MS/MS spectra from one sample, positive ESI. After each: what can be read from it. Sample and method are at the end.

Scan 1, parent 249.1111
(133.065,1.000) C9H9O+ (C5H8O3 lost)
(249.112,0.388) precursor
(105.069,0.163) C8H9+ (C6H8O4 lost)
(231.101,0.101) C14H15O3+ (H2O lost)
(166.135,0.087)
(128.064,0.044)
(77.041,0.043)
(165.077,0.040)
(79.056,0.035)
(107.083,0.032)
Tentative composition C14H17O4+. This scan alone may not settle the call. RT = 1.2 min

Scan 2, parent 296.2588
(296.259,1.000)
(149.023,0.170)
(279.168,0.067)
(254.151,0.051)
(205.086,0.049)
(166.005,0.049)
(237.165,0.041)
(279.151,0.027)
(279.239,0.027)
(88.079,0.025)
Tentative composition C18H34NO2+. RT = 1.4 min

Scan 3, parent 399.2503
(399.249,1.000) precursor
(299.160,0.268) C12H28O6P+ (C6H12O lost)
(199.072,0.178) C6H16O5P+
(338.967,0.029)
(101.097,0.027) C6H13O+
(57.071,0.019)
(256.962,0.016)
(135.082,0.013)
(83.087,0.012)
(100.113,0.011)
[M+H]+ of C18H39O7P; best candidate, uncertain: Tri(butoxyethyl)phosphate, CCCCOCCOP(=O)(OCCOCCCC)OCCOCCCC. Class: Organic phosphoric acids and derivatives. This scan alone may not settle the call. RT = 1.2 min.
Structure candidates for C18H39O7P [M+H]+, most likely first: 0.57 Tri(butoxyethyl)phosphate, CCCCOCCOP(=O)(OCCOCCCC)OCCOCCCC; 0.03 tris[1-(2-methylpropoxy)ethyl] phosphate, CC(C)COC(C)OP(=O)(OC(C)OCC(C)C)OC(C)OCC(C)C; 0.40 something else

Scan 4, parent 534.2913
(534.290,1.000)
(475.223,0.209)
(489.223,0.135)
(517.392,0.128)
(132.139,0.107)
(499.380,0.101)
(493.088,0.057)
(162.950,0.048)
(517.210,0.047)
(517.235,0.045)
Low-mass fragments fit 132.139 C7H18NO+. RT = 1.4 min

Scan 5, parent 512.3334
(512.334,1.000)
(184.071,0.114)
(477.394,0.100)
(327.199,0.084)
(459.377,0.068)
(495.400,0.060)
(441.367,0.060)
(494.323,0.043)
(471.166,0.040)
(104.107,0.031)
Composition C24H51NO8P+; not identified further. This scan alone may not settle the call. RT = 1.2 min

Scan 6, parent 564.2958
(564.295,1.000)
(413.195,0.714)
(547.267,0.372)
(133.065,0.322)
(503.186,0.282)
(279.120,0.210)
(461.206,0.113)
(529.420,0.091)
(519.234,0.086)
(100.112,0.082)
Mass differences fit NH3 to 547.267. Low-mass fragments fit 100.112 C6H14N+. RT = 1.2 min

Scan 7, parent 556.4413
(556.441,1.000) precursor
(371.228,0.463) C16H35O9+ (C12H27N lost)
(521.419,0.244)
(539.422,0.159)
(133.086,0.116) C6H13O3+
(498.345,0.100)
(503.408,0.085)
(177.111,0.070) C8H17O4+
(89.061,0.055)
(391.357,0.024) C26H47O2+ (C2H15NO7 lost)
[M+NH4]+ of C28H58O9; a weak lead is Octaethylene glycol monododecyl ether, CCCCCCCCCCCCOCCOCCOCCOCCOCCOCCOCCOCCO or something close to it. Class: Organooxygen compounds. RT = 1.6 min.
Structure candidates for C28H58O9 [M+NH4]+, most likely first: 0.60 Octaethylene glycol monododecyl ether, CCCCCCCCCCCCOCCOCCOCCOCCOCCOCCOCCOCCO; 0.03 CCCCCCCCCCC(C)OCCOCCOCCOCCOCCOCCOCCOCCO (in silico); 0.37 something else

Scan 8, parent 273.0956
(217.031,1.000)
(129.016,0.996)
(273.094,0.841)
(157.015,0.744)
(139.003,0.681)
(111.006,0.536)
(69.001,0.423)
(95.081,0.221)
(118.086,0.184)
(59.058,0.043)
Tentative composition C12H17O7+. This scan alone may not settle the call. RT = 1.4 min

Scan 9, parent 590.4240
(590.425,1.000) precursor
(573.400,0.204) C31H57O9+ (NH3 lost)
(531.243,0.072)
(291.232,0.065) C19H31O2+
(447.264,0.040)
(133.084,0.029)
(335.258,0.026)
(247.206,0.026) C17H27O+
(177.110,0.019)
(100.112,0.018)
Likely formula C31H56O9 ([M+NH4]+, ion C31H60NO9+). This scan alone may not settle the call. RT = 1.3 min.
Structure candidates for C31H56O9 [M+NH4]+, most likely first: 0.43 CCCCCCCCCc1ccc(OCCOCCOCCOCCOCCOCCOCCOCCO)cc1; 0.57 something else

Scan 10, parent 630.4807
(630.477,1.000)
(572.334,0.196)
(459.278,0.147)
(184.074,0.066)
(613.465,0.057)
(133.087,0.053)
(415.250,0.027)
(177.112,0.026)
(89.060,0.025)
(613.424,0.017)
Low-mass fragments fit 133.087 C6H13O3+, 89.060 C4H9O2+. Commonly read as 133.087 (polyethylene glycol unit), though other structures fit. RT = 1.3 min

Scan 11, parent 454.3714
(454.373,1.000) precursor
(283.174,0.561) C12H27O7+ (C11H25N lost)
(437.348,0.439) C23H49O7+ (NH3 lost)
(133.086,0.162) C6H13O3+
(100.114,0.126)
(195.124,0.088)
(89.060,0.084) C4H9O2+
(221.120,0.079)
(401.311,0.058)
(177.111,0.056)
[M+NH4]+ of C23H48O7; a weak lead is CCCCCCCCCCCOCCOCCOCCOCCOCCOCCO or something close to it. RT = 1.3 min.
Structure candidates for C23H48O7 [M+NH4]+, most likely first: 0.55 CCCCCCCCCCCOCCOCCOCCOCCOCCOCCO; 0.45 something else

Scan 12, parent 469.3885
(469.389,1.000) precursor
(433.368,0.838) C28H49O3+ (2 H2O lost)
(415.356,0.834) C28H47O2+ (3 H2O lost)
(291.233,0.191)
(349.164,0.143)
(367.355,0.138) C24H47O2+ (C4H6O3 lost)
(409.237,0.123)
(397.342,0.120)
(349.345,0.114) C24H45O+ (C4H8O4 lost)
(451.376,0.109) C28H51O4+ (H2O lost)
Likely formula C28H52O5 ([M+H]+, ion C28H53O5+). RT = 1.5 min

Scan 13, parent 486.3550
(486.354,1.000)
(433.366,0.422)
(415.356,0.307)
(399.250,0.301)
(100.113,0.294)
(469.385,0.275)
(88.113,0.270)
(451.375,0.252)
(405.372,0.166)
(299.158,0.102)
Low-mass fragments fit 100.113 C6H14N+, 88.113 C5H14N+. RT = 1.2 min

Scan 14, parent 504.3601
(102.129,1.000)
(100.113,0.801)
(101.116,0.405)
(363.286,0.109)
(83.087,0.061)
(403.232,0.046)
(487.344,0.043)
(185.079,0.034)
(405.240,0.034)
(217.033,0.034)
Low-mass fragments fit 102.129 C6H16N+, 100.113 C6H14N+. RT = 1.4 min

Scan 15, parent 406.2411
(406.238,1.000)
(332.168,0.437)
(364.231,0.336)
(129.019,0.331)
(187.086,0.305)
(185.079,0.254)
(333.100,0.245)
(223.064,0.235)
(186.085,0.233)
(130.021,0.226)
Reads as siloxane background ion. This scan alone may not settle the call. RT = 1.4 min

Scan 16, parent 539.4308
(521.419,1.000) C32H57O5+ (H2O lost)
(539.429,0.410) precursor
(503.406,0.329)
(391.356,0.142) C26H47O2+ (C6H12O4 lost)
(522.421,0.135)
(504.411,0.124)
(467.390,0.085) C32H51O2+ (H8O4 lost)
(485.399,0.080) C32H53O3+ (3 H2O lost)
(343.261,0.077)
(405.373,0.064) C27H49O2+ (C5H10O4 lost)
Tentative composition C32H59O6+. This scan alone may not settle the call. RT = 1.5 min.
Structure candidates for C32H58O6 [M+H]+, most likely first: 0.13 13,20-dioxodotriacontanedioic acid, O=C(O)CCCCCCCCCCCC(=O)CCCCCCC(=O)CCCCCCCCCCCC(=O)O; 0.87 something else

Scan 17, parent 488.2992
(488.300,1.000) precursor
(249.111,0.497) C14H17O4+
(133.064,0.377) C9H9O+
(471.275,0.219) C28H39O6+ (NH3 lost)
(231.100,0.179) C14H15O3+
(415.210,0.165) C24H31O6+ (C4H11N lost)
(309.170,0.154) C17H25O5+ (C11H17NO lost)
(119.085,0.111) C9H11+
(291.161,0.099) C17H23O4+ (C11H19NO2 lost)
(425.230,0.086) C26H33O5+ (C2H9NO lost)
Tentative composition C28H42NO6+. RT = 1.3 min

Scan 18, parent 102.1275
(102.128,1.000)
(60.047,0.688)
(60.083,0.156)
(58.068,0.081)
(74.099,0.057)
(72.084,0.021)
Tentative composition C6H16N+. RT = 1.3 min

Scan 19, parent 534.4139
(499.378,1.000) C32H51O4+ (H2O + NH3 lost)
(517.386,0.310) C32H53O5+ (NH3 lost)
(463.359,0.232) C32H47O2+ (H9NO3 lost)
(267.170,0.211)
(268.174,0.181)
(481.365,0.178) C32H49O3+ (2 H2O + NH3 lost)
(155.047,0.112)
(98.986,0.110)
(211.107,0.096)
(403.284,0.088) C25H39O4+ (C7H17NO lost)
Tentative composition C32H56NO5+. This scan alone may not settle the call. RT = 1.2 min

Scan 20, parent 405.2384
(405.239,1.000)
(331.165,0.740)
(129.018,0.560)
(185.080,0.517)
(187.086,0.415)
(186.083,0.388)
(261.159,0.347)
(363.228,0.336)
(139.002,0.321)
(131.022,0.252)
Mass differences fit C2H2O to 363.228. RT = 1.4 min

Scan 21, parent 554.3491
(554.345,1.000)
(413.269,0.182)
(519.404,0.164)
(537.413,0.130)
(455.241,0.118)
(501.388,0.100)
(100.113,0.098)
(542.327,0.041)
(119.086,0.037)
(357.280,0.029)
Low-mass fragments fit 119.086 C9H11+, 100.113 C6H14N+. RT = 1.3 min

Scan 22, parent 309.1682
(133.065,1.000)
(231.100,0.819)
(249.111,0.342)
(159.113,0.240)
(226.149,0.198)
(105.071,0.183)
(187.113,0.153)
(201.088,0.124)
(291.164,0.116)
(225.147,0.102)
Tentative composition C17H25O5+. This scan alone may not settle the call. RT = 1.3 min

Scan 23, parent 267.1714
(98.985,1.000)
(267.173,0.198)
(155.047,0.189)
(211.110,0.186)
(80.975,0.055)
Composition C12H28O4P+; not identified further. This scan alone may not settle the call. RT = 1.2 min

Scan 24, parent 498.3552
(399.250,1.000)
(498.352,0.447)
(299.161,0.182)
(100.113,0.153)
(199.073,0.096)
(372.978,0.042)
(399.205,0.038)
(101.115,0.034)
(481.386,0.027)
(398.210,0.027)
Formula candidates: C24H53NO7P+ 0.33. RT = 1.1 min

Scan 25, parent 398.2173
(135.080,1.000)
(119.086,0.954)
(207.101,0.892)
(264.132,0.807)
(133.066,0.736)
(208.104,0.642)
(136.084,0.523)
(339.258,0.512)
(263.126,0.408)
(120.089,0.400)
Low-mass fragments fit 119.086 C9H11+. RT = 1.2 min

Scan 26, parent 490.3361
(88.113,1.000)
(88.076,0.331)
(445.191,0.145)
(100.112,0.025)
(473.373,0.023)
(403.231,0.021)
Low-mass fragments fit 88.113 C5H14N+, 88.076 C4H10NO+. Formula candidates: C25H48NO8+ 0.37. RT = 1.6 min

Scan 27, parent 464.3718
(223.168,1.000) C14H23O2+
(447.347,0.962) C28H47O4+ (NH3 lost)
(464.373,0.796) precursor
(429.338,0.363) C28H45O3+ (H2O + NH3 lost)
(411.326,0.239) C28H43O2+ (2 H2O + NH3 lost)
(205.160,0.232) C14H21O+
(163.149,0.169)
(187.149,0.108) C14H19+
(149.096,0.070) C10H13O+
(93.073,0.068)
Likely formula C28H46O4 ([M+NH4]+, ion C28H50NO4+). RT = 1.6 min

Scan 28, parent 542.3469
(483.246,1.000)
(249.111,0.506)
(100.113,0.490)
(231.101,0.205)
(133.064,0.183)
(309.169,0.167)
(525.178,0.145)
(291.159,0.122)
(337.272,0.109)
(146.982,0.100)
Low-mass fragments fit 100.113 C6H14N+. RT = 1.2 min

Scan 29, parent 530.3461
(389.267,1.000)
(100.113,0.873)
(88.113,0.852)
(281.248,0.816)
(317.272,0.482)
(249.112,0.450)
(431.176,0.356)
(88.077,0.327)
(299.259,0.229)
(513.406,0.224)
Low-mass fragments fit 100.113 C6H14N+, 88.113 C5H14N+. RT = 1.3 min

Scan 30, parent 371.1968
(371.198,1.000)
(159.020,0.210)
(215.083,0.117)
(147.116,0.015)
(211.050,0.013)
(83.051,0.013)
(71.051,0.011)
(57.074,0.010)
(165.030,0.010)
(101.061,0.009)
Reads as metal adduct ion. RT = 1.3 min

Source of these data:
Sample origin: Homo sapiens
Clinical group: scleroderma with PAH
Treatment: peak exercise
Method: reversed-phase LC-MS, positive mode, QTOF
Material: plasma
Project: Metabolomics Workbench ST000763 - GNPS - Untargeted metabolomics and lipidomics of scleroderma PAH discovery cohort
